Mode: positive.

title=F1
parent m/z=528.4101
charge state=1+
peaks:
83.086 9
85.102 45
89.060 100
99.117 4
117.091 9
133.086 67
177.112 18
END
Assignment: Peaks explained: 177.112 C8H17O4+, 133.086 C6H13O3+, 117.091 C6H13O2+, 89.060 C4H9O2+, 85.102 C6H13+, 83.086 C6H11+. [M+NH4]+ of C26H54O9; a weak lead is CCCCCCCCCCOCCOCCOCCOCCOCCOCCOCCOCCO or something close to it. Class: Organooxygen compounds. Observed at 16.6 min.
Candidates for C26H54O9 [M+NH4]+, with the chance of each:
  CCCCCCCCCCOCCOCCOCCOCCOCCOCCOCCOCCO 47%
  CC(C)CCCCCCCOCCOCCOCCOCCOCCOCCOCCOCCO 8%
  CCCCCC(CCC)COCCOCCOCCOCCOCCOCCOCCOCCO 4%
  none of these 41%

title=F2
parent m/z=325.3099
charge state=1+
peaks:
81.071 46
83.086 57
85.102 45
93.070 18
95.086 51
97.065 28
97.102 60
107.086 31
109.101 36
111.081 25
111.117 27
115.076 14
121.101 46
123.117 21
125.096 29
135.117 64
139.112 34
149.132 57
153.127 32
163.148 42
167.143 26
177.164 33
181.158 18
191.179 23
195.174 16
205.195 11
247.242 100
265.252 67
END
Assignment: Assigned ions: 135.117 C10H15+, 97.102 C7H13+, 83.086 C6H11+. Ion formula C21H41O2+; adduct and structure open. Class: Fatty Acyls. Observed at 16.6 min.

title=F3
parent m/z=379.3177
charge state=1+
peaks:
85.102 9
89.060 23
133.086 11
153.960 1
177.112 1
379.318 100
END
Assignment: Best ion formula, uncertain: C22H44NaO3+. Observed at 16.6 min.

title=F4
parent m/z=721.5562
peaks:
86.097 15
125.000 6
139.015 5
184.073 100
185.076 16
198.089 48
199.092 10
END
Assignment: Best ion formula, uncertain: C39H79NO8P+. The selected precursor is its M+1 isotope peak. Observed at 16.6 min.

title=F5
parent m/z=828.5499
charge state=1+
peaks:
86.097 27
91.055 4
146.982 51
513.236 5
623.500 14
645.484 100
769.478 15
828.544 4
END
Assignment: Peaks explained: 645.484 C34H71NaO7P+, 146.982 C2H5NaO4P+, 86.097 C5H12N+. Likely formula C46H80NO8P ([M+Na]+, ion C46H80NNaO8P+). Class: Glycerophospholipids. Observed at 16.6 min.

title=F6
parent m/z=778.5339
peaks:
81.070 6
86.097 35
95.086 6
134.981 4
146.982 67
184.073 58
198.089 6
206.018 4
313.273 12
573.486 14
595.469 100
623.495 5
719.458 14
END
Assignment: Fragments: 573.486 C35H66NaO4+, 146.982 C2H5NaO4P+, 86.097 C5H12N+. Ion formula C42H78NNaO8P+; adduct and structure open. Class: Glycerophospholipids. Observed at 16.7 min.

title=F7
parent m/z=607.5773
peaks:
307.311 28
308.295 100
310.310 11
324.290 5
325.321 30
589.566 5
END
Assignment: Likely formula C38H74N2O3 ([M+H]+, ion C38H75N2O3+). Observed at 16.7 min.

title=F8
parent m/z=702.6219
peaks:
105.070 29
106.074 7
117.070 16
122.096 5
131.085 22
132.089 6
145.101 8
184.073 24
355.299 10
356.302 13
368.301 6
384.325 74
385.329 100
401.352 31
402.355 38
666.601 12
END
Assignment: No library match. No formula scored well. Low-mass fragments fit 131.085 C10H11+, 117.070 C9H9+, 105.070 C8H9+. Observed at 16.7 min.

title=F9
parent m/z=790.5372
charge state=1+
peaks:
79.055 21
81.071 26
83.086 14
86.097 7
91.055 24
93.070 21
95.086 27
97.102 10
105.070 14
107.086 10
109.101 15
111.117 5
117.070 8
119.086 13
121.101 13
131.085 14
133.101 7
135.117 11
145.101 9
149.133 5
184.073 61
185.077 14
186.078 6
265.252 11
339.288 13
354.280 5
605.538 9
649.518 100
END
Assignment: Peaks explained: 184.073 C5H15NO4P+, 95.086 C7H11+, 93.070 C7H9+, 91.055 C7H7+, 81.071 C6H9+, 79.055 C6H7+. Ion formula C45H77NO8P+; adduct and structure open. Observed at 16.7 min.

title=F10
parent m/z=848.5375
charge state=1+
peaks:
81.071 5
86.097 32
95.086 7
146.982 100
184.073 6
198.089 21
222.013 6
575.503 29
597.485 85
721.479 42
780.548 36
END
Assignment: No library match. No formula scored well. Low-mass fragments fit 95.086 C7H11+, 86.097 C5H12N+. Observed at 16.7 min.

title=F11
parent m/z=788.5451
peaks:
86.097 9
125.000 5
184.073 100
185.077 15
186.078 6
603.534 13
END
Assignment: Fragments: 184.073 C5H15NO4P+, 125.000 C2H6O4P+, 86.097 C5H12N+. Probably PS 36:2, C42H78NO10P, as [M+H]+. Observed at 16.7 min.

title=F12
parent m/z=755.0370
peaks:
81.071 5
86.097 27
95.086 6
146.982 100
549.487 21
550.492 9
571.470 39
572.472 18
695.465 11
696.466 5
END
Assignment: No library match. No formula scored well. Low-mass fragments fit 95.086 C7H11+, 86.097 C5H12N+, 81.071 C6H9+. Often a marker: 86.097 (leucine or isoleucine immonium); isomers are possible. Observed at 16.8 min.

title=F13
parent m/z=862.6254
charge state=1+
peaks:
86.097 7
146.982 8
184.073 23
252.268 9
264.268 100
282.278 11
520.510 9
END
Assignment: Main product ions: 520.510 C34H66NO2+, 86.097 C5H12N+. Ion formula C46H88NO13+; adduct and structure open. Observed at 16.8 min.

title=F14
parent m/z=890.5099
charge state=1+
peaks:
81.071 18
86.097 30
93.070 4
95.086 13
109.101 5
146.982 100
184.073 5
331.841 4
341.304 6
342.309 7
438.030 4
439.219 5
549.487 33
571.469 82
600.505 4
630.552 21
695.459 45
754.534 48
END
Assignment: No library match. No formula scored well. Low-mass fragments fit 95.086 C7H11+, 86.097 C5H12N+, 81.071 C6H9+. Observed at 16.8 min.

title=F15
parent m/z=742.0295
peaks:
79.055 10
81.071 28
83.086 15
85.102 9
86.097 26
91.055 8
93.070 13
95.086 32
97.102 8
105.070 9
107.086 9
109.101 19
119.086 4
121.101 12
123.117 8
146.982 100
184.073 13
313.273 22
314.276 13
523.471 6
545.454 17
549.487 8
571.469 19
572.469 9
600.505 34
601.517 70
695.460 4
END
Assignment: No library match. No formula scored well. Low-mass fragments fit 121.101 C9H13+, 109.101 C8H13+, 95.086 C7H11+, 93.070 C7H9+, 86.097 C5H12N+, 83.086 C6H11+, 81.071 C6H9+, 79.055 C6H7+. Observed at 16.8 min.

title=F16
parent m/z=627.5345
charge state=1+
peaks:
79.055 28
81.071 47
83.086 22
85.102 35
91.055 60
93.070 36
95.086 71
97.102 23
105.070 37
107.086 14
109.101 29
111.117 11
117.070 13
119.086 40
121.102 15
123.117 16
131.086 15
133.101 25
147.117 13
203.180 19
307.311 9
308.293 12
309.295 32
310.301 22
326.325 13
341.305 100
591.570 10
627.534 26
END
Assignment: Peaks explained: 119.086 C9H11+, 105.070 C8H9+, 95.086 C7H11+, 93.070 C7H9+, 91.055 C7H7+, 81.071 C6H9+. Ion formula C41H71O4+; adduct and structure open. Class: Glycerolipids. Observed at 16.8 min.

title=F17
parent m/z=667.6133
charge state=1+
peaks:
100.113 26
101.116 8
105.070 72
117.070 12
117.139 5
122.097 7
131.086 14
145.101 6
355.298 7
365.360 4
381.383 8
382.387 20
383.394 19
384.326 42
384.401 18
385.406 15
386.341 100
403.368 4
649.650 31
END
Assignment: Best ion formula, uncertain: C44H79N2O2+. Another ion of the same compound would help confirm this. Observed at 16.8 min.

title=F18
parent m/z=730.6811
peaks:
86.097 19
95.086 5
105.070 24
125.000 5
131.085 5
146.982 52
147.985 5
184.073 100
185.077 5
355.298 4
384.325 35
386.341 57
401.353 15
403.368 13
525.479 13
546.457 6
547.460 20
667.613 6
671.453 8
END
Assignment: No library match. No formula scored well. Low-mass fragments fit 105.070 C8H9+, 95.086 C7H11+, 86.097 C5H12N+. Observed at 16.8 min.

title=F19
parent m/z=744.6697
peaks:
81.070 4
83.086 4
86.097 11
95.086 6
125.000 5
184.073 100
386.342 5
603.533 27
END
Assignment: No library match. No formula scored well. Low-mass fragments fit 95.086 C7H11+, 86.097 C5H12N+. Observed at 16.8 min.

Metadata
Sample origin: Homo sapiens
Instrument: Exactive (Thermo Scientific)
Preparation in this study: Lipids extracted from cells, resuspended in chloroform/methanol 2:1; Ultimate 3000 UHPLC, Accucore C18 reverse phase column, Q Exactive Orbitrap, positive ESI, m/z 250-1800.
Run details: strain: HepG2; treatment: untreated control; extract: chloroform/methanol; material: hepatoma cells
Title: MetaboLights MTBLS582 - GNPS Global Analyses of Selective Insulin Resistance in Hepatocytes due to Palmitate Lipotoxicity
Keywords: Homo sapiens
